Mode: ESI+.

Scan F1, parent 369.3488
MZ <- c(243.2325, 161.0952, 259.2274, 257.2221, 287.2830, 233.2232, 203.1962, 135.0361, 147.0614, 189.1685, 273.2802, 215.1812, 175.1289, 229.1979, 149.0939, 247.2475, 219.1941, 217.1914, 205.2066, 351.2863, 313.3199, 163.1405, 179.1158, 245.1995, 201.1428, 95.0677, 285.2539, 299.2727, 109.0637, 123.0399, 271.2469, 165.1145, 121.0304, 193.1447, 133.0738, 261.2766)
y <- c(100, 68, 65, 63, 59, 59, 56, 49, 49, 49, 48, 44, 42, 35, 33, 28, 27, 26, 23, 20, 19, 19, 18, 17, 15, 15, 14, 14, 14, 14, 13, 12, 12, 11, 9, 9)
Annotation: Ion formula C27H45+; adduct and structure open. A better scan would help confirm this. Some main peaks are unassigned, so the spectrum may be mixed. Elutes at 74.5 min.

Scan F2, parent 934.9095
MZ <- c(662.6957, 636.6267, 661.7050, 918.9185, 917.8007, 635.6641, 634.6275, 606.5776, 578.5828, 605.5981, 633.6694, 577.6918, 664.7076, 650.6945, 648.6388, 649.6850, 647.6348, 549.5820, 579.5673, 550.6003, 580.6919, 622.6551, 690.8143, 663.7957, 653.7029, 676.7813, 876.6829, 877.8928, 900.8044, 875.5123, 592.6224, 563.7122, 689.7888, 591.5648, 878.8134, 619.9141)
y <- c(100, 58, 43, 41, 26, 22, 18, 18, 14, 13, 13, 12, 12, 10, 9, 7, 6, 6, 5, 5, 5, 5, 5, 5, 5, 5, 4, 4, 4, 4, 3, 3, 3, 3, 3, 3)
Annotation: Ion formula probably C60H120NO5+. Elutes at 74.5 min.

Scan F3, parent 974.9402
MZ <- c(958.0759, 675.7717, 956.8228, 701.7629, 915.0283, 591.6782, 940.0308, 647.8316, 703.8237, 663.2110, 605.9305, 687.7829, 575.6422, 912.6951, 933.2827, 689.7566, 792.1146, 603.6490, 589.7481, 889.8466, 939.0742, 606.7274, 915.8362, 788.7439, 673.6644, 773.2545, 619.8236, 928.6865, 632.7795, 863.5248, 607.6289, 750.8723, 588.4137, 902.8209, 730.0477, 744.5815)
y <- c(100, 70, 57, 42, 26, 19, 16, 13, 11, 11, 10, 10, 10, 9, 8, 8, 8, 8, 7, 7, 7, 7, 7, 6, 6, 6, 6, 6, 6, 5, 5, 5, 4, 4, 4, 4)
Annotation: Ion formula probably C63H124NO5+. Elutes at 74.6 min.

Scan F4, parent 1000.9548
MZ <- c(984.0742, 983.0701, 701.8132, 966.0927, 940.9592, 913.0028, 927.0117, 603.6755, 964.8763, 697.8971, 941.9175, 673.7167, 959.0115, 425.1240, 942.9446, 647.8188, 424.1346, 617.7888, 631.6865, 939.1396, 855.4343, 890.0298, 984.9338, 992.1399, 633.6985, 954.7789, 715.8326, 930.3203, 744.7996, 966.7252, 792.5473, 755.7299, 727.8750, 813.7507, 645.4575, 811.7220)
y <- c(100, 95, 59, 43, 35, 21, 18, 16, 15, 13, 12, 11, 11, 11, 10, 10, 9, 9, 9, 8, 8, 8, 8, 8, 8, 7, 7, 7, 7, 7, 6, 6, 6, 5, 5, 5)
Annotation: Ion formula probably C65H126NO5+. A better scan would help confirm this. Elutes at 74.6 min.

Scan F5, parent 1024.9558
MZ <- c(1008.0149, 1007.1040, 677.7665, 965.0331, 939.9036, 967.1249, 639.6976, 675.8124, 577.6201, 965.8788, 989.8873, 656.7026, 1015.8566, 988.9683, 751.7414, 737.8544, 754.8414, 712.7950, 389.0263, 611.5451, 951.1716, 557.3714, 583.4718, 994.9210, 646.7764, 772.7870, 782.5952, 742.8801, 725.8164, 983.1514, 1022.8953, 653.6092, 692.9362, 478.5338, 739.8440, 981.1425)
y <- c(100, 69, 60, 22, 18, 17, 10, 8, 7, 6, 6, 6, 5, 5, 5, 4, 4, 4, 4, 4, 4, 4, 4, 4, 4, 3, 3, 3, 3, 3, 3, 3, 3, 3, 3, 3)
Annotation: Ion formula probably C67H126NO5+. A better scan would help confirm this. Elutes at 74.7 min.

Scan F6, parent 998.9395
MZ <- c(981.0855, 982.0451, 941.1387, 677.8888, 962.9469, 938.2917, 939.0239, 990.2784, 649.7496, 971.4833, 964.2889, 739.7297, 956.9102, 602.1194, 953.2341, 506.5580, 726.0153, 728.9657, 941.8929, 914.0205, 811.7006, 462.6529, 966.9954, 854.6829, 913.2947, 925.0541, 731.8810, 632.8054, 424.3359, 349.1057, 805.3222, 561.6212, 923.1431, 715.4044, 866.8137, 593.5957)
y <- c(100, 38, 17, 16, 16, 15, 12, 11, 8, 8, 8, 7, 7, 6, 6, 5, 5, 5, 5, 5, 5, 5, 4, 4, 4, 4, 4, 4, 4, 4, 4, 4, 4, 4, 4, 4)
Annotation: Ion formula probably C65H124NO5+. A better scan would help confirm this. Elutes at 74.7 min.

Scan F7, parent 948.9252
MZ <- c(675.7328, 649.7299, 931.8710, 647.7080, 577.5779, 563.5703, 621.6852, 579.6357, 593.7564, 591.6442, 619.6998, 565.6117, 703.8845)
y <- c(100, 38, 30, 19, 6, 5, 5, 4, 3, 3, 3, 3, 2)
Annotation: Ion formula probably C61H122NO5+. Elutes at 74.7 min.
Annotated peaks: 675.7328 C47H95O+

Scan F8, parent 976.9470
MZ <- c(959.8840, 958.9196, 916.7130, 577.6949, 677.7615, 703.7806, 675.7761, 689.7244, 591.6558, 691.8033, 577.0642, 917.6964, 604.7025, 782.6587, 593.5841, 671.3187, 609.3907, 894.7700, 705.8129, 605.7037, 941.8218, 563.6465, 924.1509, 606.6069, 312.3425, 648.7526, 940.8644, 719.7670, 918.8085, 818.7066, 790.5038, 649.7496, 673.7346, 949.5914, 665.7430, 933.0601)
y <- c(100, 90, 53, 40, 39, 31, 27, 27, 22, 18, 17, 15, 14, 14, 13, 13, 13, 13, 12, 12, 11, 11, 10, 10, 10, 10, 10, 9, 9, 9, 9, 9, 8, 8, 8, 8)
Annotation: Ion formula probably C63H124NO5+. What was isolated is the M+2 isotope of that ion. Elutes at 74.8 min.

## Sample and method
Sample origin: Homo sapiens
MS platform: LTQ Orbitrap Velos
Run details: time: 12 hours; method: lipidomics, positive mode; material: Calu-3 2B4 cells; treatment: MERS-CoV delta35 mutant infection
Dataset: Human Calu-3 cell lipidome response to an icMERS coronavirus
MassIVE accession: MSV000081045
